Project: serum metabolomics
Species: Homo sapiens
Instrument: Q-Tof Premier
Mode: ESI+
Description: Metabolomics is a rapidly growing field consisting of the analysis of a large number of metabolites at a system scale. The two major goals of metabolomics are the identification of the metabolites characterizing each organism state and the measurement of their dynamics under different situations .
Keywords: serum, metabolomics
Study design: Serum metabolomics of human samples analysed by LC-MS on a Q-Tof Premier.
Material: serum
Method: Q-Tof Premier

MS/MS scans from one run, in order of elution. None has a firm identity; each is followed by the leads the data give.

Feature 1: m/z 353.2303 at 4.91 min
large [over 10%]: 71.0872 [C5H11+] 91.0549 [C7H7+] 99.0819 [C6H11O+] 105.0712 [C8H9+] 117.0691 [C9H9+] 129.0715 [C10H9+] 131.0860 [C10H11+] 133.0661 [C9H9O+] 143.0860 [C11H11+] 157.1012 [C12H13+ loss of C8H20O5] 185.0955 [C13H13O+ loss of C7H20O4] 201.1297 203.1040 275.1278 291.1955 [C18H27O3+ loss of C2H6O2] 299.2043 [C20H27O2+ loss of 3 H2O] 317.2099 [C20H29O3+ loss of 2 H2O] 353.2336 [C20H33O5+ (precursor)]
Likely formula C20H32O5 ([M+H]+, ion C20H33O5+). Estimated probability 0.73.
Ranked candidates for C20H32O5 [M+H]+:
- 13,14-dihydro-15-keto Prostaglandin E2, CCCCCC(=O)CCC1C(O)CC(=O)C1CC=CCCCC(=O)O, p=45%
- none of these, p=55%

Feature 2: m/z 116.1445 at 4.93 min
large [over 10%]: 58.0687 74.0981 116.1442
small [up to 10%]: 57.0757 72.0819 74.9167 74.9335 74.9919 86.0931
Mass differences fit C3H6 to 74.0981. Fragments with one fitting formula: 74.0981 C4H12N+, 72.0819 C4H10N+. No confident formula. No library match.

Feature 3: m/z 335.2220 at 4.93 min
large [over 10%]: 71.0872 [C5H11+] 91.0550 [C7H7+] 105.0705 [C8H9+] 117.0696 [C9H9+] 128.0619 129.0698 [C10H9+] 131.0855 [C10H11+] 139.1108 143.0861 [C11H11+ loss of C9H20O4] 155.0862 [C12H11+ loss of C8H20O4] 157.1012 [C12H13+ loss of C8H18O4] 161.0962 [C11H13O+ loss of C9H18O3] 169.1050 185.0948 201.1281 [C14H17O+ loss of C6H14O3] 299.1984 317.2084 335.2230 [C20H31O4+ (precursor)]
Composition C20H31O4+; not identified further. Estimated probability 1.00.

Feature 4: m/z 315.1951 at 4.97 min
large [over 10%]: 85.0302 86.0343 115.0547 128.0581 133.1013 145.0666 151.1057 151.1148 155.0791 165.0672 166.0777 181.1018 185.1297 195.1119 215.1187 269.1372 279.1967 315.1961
Composition C20H27O3+; not identified further.

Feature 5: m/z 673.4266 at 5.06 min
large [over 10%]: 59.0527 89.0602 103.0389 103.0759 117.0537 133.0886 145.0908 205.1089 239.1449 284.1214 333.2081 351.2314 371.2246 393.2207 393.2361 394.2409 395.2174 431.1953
Fragments with one fitting formula: 103.0389 C4H7O3+, 89.0602 C4H9O2+. Often a marker: 89.0602 (polyethylene glycol unit); isomers are possible. No confident formula. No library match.

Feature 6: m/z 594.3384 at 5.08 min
large [over 10%]: 184.0736 [C5H15NO4P+] 576.3464 594.3410 [C28H53NO10P+ (precursor)]
small [up to 10%]: 104.1064 [C5H14NO+] 124.9997 [C2H6O4P+] 253.1562 [C11H26O4P+] 266.9992 355.0707 356.0659 356.0863 400.9973 436.2038 436.2249 558.3135 576.3011 576.3222 578.4282 592.5131
Ion formula probably C28H53NO10P+. Estimated probability 0.80.

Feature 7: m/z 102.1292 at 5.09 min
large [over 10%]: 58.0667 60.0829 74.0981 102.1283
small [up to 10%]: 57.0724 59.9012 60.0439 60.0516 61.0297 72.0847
Mass differences fit C2H4 to 74.0981, C3H6 to 60.0829, C2H7N to 57.0724. Fragments with one fitting formula: 74.0981 C4H12N+, 58.0667 C3H8N+. No confident formula. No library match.

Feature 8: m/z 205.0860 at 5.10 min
large [over 10%]: 55.0576 65.0410 77.0384 [C6H5+ loss of C6H8O3] 81.0713 [C6H9+ loss of C6H4O3] 84.9583 91.0551 [C7H7+ loss of C5H6O3] 93.0729 107.0879 109.1012 121.0273 135.1179 149.0233 [C8H5O3+ loss of C4H8]
small [up to 10%]: 67.0560 95.0864 121.1005 [C9H13+ loss of C3O3] 145.0991 149.1311 187.1430
Ion formula probably C12H13O3+. Estimated probability 0.80.

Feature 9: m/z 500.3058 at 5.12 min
large [over 10%]: 59.0506 [C3H7O+] 103.0777 161.1173 [C8H17O3+] 219.1545 227.1418 277.2018 337.2494 410.2394 [C22H36NO4S+ loss of C4H10O2] 446.2709 464.2827 [C26H42NO4S+ loss of 2 H2O] 482.2905 483.3553
small [up to 10%]: 110.0244 [C5H4NO2+] 117.0915 [C6H13O2+] 213.1630 [C16H21+] 317.2270 [C24H29+ loss of C2H17NO6S] 319.2586 500.2983
Ion formula probably C26H46NO6S+. Estimated probability 0.66.
Ranked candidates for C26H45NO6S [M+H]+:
- Taurodeoxycholic acid, CC(CCC(=O)NCCS(=O)(=O)O)C1CCC2C3CCC4CC(O)CCC4(C)C3CC(O)C12C, p=11%
- CC(CCC(=O)NCCS(=O)O)C1CCC2C3C(O)CC4CC(O)CCC4(C)C3CC(O)C12C, p=6%
- CC(CCC(=O)NCC[SH](=O)=O)C1CCC2C3C(O)CC4CC(O)CCC4(C)C3CC(O)C12C, p=4%
- none of these, p=79%

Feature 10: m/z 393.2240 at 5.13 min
large [over 10%]: 357.2009 375.2160 [C20H32NaO5+ loss of H2O] 393.2267 [C20H34NaO6+ (precursor)]
small [up to 10%]: 118.0743 132.0882 133.0721 145.0975 173.1041 285.1734 303.1933 [C17H28NaO3+ loss of C3H6O3] 331.1884 [C18H28NaO4+ loss of C2H6O2] 331.7117 339.1913 349.2084 357.9415 376.8228 376.9352 378.1647
Ion formula probably C20H34NaO6+. This scan alone may not settle the call. Estimated probability 0.76.
Ranked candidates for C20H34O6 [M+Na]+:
- CC1(O)CC23CC1CCC2C(C)(O)C1CC(O)C(C)(C)C1(O)C(O)C3O, p=6%
- grayanotoxin III, CC1(O)CC23CC(O)C4(O)C(CC(O)C4(C)C)C(C)(O)C2CCC1C3O, p=4%
- 19R-Hydroxy-PGE1, CC(O)CCCC(O)C=CC1C(O)CC(=O)C1CCCCCCC(=O)O, p=3%
- none of these, p=87%

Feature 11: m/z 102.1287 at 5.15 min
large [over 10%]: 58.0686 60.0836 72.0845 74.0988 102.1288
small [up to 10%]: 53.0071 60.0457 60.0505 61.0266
Mass differences fit C2H4 to 74.0988. No confident formula. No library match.

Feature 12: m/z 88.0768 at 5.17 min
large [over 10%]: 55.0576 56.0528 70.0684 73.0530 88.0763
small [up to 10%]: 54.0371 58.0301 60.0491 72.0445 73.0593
Fragments with one fitting formula: 72.0445 C3H6NO+, 58.0301 C2H4NO+. No confident formula. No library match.

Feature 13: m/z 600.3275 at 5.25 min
large [over 10%]: 104.1080 [C5H14NO+] 184.0741 [C5H15NO4P+] 564.3068 [C30H47NO7P+ loss of 2 H2O] 582.3195 [C30H49NO8P+ loss of H2O] 600.3276 [C30H51NO9P+ (precursor)]
small [up to 10%]: 86.0978 125.0017 166.0693 486.2567 510.2653 520.4700 520.4869 541.2424 546.2971 562.5433 564.7754 565.3262 565.4437
Likely the lipid PC 22:5;O (C30H50NO9P, [M+H]+). Estimated probability 0.85.

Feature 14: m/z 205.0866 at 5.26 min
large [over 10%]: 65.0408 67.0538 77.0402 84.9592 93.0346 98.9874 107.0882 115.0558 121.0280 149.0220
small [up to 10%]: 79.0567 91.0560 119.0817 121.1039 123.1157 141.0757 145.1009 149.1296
Ion formula probably C12H13O3+.

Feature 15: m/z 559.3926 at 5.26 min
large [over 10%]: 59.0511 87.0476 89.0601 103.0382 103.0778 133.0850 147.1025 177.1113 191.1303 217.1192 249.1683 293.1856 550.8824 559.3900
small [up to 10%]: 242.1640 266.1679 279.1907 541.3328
Fragments with one fitting formula: 103.0382 C4H7O3+, 89.0601 C4H9O2+. Often a marker: 89.0601 (polyethylene glycol unit); isomers are possible. No confident formula. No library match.
